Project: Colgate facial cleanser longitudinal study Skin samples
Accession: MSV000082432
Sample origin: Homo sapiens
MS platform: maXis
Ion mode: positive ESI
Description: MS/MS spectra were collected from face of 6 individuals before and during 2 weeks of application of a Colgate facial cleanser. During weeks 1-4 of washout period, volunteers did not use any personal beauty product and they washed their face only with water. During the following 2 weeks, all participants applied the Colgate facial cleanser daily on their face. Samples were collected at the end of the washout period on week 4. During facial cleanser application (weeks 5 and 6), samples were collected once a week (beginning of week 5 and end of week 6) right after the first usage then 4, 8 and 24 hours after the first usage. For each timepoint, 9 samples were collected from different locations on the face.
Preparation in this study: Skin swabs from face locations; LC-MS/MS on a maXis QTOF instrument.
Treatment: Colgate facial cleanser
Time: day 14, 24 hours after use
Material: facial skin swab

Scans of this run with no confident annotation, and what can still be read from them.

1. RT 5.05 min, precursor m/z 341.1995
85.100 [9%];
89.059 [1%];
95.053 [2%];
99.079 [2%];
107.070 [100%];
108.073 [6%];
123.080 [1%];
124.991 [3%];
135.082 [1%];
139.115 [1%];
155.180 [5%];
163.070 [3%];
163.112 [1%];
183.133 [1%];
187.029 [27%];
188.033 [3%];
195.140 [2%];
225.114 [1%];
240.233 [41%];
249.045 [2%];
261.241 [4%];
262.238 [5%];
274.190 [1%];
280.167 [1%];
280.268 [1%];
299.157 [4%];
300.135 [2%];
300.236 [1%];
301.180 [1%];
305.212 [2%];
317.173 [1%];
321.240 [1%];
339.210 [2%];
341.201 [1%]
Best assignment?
[M+H]+ of C15H32O6S; a weak lead is 2-(2-undecoxyethoxy)ethyl hydrogen sulfate, CCCCCCCCCCCOCCOCCOS(=O)(=O)O or something close to it. Likely class: Organic sulfuric acids and derivatives. A better scan would help confirm this. (p = 0.62).
Ranked candidates for C15H32O6S [M+H]+: 0.62 2-(2-undecoxyethoxy)ethyl hydrogen sulfate, CCCCCCCCCCCOCCOCCOS(=O)(=O)O; 0.38 other
Assigned peaks: 341.201 C15H33O6S+ (precursor); 261.241 C15H33O3+; 155.180 C11H23+; 107.070 C4H11O3+

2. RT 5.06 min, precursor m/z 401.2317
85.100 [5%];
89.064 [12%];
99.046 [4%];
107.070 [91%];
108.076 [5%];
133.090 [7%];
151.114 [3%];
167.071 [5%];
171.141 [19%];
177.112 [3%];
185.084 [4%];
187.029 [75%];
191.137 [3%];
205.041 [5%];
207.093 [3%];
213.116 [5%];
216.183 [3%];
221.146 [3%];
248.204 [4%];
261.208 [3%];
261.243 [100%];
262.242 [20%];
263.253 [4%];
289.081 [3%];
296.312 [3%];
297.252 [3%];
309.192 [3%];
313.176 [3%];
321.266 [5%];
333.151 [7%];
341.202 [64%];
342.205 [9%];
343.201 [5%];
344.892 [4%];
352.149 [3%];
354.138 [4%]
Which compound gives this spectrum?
Best ion formula, uncertain: C24H33O5+. A better scan would help confirm this. Much of the strong signal is not assigned to this ion.

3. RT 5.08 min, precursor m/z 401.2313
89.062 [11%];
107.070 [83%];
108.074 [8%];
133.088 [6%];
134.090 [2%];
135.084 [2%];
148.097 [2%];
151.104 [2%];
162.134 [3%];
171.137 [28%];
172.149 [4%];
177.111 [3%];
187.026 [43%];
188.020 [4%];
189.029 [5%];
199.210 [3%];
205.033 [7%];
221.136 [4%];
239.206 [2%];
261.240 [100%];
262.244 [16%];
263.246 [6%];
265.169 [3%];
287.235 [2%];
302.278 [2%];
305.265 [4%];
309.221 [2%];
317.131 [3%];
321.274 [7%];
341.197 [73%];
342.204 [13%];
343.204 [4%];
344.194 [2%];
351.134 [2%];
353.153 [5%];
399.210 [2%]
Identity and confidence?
Best ion formula, uncertain: C24H33O5+. A better scan would help confirm this. Much of the strong signal is not assigned to this ion.

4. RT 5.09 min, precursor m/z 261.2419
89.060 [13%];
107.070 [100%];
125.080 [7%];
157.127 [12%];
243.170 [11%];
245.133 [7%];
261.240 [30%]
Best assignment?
[M+H]+ of C15H32O3; a weak lead is 2-(2-undecoxyethoxy)ethanol, CCCCCCCCCCCOCCOCCO or something close to it. Likely class: Organooxygen compounds. (p = 0.51).
Ranked candidates for C15H32O3 [M+H]+: 0.28 2-(2-undecoxyethoxy)ethanol, CCCCCCCCCCCOCCOCCO; 0.72 other
Assigned peaks: 261.240 C15H33O3+ (precursor); 107.070 C4H11O3+

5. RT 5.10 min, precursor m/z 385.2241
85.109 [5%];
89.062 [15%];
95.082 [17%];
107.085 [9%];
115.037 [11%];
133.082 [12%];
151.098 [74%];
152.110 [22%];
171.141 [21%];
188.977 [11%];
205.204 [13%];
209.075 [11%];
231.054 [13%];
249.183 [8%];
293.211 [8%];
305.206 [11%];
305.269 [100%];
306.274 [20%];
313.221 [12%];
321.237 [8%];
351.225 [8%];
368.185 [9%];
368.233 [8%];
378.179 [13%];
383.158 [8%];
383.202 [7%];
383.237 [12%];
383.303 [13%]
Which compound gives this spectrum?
Best ion formula, uncertain: C17H37O7S+. A better scan would help confirm this.

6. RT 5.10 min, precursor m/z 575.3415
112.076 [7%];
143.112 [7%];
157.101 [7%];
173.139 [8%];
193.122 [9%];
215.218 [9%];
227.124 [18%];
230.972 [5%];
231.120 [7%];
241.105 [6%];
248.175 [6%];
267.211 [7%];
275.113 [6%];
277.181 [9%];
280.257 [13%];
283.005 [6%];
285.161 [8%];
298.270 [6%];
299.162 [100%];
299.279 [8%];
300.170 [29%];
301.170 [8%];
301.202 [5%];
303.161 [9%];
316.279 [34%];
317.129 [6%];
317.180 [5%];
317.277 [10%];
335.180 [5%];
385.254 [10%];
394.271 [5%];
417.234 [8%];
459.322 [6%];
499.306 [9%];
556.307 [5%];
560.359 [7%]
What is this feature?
Ion formula C29H51O11+; adduct and structure open. Likely class: Glycerolipids. A better scan would help confirm this. (p = 0.93).
Assigned peaks: 417.234 C17H37O11+; 303.161 C18H23O4+; 301.202 C16H29O5+; 299.162 C19H23O3+; 285.161 C22H21+; 277.181 C17H25O3+; 275.113 C12H19O7+; 267.211 C20H27+; 241.105 C12H17O5+; 193.122 C12H17O2+; 157.101 C12H13+

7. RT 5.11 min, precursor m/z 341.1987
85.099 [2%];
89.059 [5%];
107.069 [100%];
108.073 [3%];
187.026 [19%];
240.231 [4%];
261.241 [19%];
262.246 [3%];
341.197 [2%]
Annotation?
[M+H]+ of C15H32O6S; a weak lead is 2-(2-undecoxyethoxy)ethyl hydrogen sulfate, CCCCCCCCCCCOCCOCCOS(=O)(=O)O or something close to it. Likely class: Organic sulfuric acids and derivatives. (p = 0.59).
Ranked candidates for C15H32O6S [M+H]+: 0.59 2-(2-undecoxyethoxy)ethyl hydrogen sulfate, CCCCCCCCCCCOCCOCCOS(=O)(=O)O; 0.41 other
Assigned peaks: 341.197 C15H33O6S+ (precursor); 261.241 C15H33O3+; 187.026 C4H11O6S+; 107.069 C4H11O3+; 89.059 C4H9O2+

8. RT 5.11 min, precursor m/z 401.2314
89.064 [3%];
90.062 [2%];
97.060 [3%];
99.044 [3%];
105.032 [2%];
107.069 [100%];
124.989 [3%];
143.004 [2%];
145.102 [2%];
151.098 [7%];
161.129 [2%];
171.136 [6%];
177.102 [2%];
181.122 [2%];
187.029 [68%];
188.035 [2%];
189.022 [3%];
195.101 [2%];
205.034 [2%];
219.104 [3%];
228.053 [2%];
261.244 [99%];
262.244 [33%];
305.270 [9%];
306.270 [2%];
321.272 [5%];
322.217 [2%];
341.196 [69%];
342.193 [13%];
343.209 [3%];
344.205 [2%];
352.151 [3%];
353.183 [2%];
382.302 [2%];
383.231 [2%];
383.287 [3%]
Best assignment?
Best ion formula, uncertain: C24H33O5+. A better scan would help confirm this. Much of the strong signal is not assigned to this ion.

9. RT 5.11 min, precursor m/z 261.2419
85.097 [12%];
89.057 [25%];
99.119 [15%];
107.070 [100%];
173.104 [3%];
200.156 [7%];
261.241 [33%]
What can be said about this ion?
Likely formula C15H32O3 ([M+H]+, ion C15H33O3+). Likely class: Organooxygen compounds. A better scan would help confirm this. (p = 0.92).
Ranked candidates for C15H32O3 [M+H]+: 0.42 2-(2-undecoxyethoxy)ethanol, CCCCCCCCCCCOCCOCCO; 0.58 other
Assigned peaks: 261.241 C15H33O3+ (precursor); 107.070 C4H11O3+

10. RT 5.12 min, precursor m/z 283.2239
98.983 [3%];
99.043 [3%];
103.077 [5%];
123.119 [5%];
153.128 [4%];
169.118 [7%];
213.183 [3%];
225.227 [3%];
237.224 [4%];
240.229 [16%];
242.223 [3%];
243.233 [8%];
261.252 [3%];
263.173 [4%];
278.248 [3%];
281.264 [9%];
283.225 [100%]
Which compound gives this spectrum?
Ion formula C15H32NaO3+; adduct and structure open. This ion alone may not settle the call.

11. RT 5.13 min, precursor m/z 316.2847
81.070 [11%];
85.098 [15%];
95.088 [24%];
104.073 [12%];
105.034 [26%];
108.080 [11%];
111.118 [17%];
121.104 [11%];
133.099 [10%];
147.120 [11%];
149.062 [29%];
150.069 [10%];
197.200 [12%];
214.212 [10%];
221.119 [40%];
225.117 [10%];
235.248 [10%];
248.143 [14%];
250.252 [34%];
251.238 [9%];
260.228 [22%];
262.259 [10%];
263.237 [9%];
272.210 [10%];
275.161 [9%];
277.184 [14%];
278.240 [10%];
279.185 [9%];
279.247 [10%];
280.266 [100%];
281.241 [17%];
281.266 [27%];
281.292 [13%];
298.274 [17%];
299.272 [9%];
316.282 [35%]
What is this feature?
Best ion formula, uncertain: C18H38NO3+. Much of the strong signal is not assigned to this ion.

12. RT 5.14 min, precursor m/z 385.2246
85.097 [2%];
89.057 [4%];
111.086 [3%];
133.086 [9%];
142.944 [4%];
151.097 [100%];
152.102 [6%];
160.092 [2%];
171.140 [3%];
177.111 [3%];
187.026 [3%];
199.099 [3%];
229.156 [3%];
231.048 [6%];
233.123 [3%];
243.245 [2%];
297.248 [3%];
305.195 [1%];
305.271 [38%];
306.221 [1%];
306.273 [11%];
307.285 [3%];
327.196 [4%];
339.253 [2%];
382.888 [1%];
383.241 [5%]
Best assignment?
[M+H]+ of C17H36O7S; a weak lead is 2-[2-(2-undecoxyethoxy)ethoxy]ethyl hydrogen sulfate, CCCCCCCCCCCOCCOCCOCCOS(=O)(=O)O or something close to it. Likely class: Organic sulfuric acids and derivatives. A better scan would help confirm this. (p = 0.58).
Ranked candidates for C17H36O7S [M+H]+: 0.58 2-[2-(2-undecoxyethoxy)ethoxy]ethyl hydrogen sulfate, CCCCCCCCCCCOCCOCCOCCOS(=O)(=O)O; 0.42 other
Assigned peaks: 151.097 C6H15O4+; 133.086 C6H13O3+

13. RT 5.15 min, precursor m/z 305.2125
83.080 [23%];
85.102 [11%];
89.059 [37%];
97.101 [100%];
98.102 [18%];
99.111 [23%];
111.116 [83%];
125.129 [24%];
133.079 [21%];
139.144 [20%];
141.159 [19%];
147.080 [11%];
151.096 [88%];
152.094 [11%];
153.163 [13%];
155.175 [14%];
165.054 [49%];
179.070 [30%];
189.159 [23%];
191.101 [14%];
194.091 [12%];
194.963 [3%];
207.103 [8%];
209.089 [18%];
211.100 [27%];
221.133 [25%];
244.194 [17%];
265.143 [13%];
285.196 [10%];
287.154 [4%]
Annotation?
Best ion formula, uncertain: C19H29O3+. A better scan would help confirm this. Much of the strong signal is not assigned to this ion.

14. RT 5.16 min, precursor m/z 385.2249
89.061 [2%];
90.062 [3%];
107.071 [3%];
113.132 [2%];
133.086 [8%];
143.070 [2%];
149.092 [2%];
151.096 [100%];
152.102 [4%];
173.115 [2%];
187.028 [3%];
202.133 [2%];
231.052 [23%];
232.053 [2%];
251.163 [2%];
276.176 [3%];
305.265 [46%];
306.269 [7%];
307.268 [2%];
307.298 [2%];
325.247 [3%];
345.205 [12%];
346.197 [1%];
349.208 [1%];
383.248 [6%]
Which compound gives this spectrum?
[M+H]+ of C17H36O7S; a weak lead is 2-[2-(2-undecoxyethoxy)ethoxy]ethyl hydrogen sulfate, CCCCCCCCCCCOCCOCCOCCOS(=O)(=O)O or something close to it. Likely class: Organic sulfuric acids and derivatives. (p = 0.62).
Ranked candidates for C17H36O7S [M+H]+: 0.62 2-[2-(2-undecoxyethoxy)ethoxy]ethyl hydrogen sulfate, CCCCCCCCCCCOCCOCCOCCOS(=O)(=O)O; 0.38 other
Assigned peaks: 231.052 C6H15O7S+; 151.096 C6H15O4+; 133.086 C6H13O3+

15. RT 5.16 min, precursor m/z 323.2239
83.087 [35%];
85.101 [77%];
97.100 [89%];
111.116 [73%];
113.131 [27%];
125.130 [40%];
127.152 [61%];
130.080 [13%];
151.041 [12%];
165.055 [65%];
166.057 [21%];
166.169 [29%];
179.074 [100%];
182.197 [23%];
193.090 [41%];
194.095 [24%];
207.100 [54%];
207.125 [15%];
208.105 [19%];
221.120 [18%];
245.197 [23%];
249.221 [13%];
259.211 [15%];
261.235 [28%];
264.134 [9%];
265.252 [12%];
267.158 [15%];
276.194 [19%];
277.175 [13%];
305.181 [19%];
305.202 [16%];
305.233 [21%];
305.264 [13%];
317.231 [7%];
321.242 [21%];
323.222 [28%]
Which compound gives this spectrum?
Best ion formula, uncertain: C19H31O4+. The call may need more than this one scan. Much of the strong signal is not assigned to this ion.

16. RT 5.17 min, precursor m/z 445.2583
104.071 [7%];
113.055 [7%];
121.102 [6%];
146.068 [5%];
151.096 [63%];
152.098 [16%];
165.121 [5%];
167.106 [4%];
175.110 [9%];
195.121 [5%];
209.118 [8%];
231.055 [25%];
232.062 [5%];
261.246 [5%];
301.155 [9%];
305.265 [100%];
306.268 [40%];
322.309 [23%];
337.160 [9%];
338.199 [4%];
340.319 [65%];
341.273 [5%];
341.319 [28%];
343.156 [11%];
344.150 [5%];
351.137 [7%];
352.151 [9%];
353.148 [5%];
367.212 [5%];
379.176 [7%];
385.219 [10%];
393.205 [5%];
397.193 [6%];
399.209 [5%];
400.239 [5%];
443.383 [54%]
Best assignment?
Low-mass fragments fit 121.102 C9H13+, 104.071 C4H10NO2+. Formula: undetermined. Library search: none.
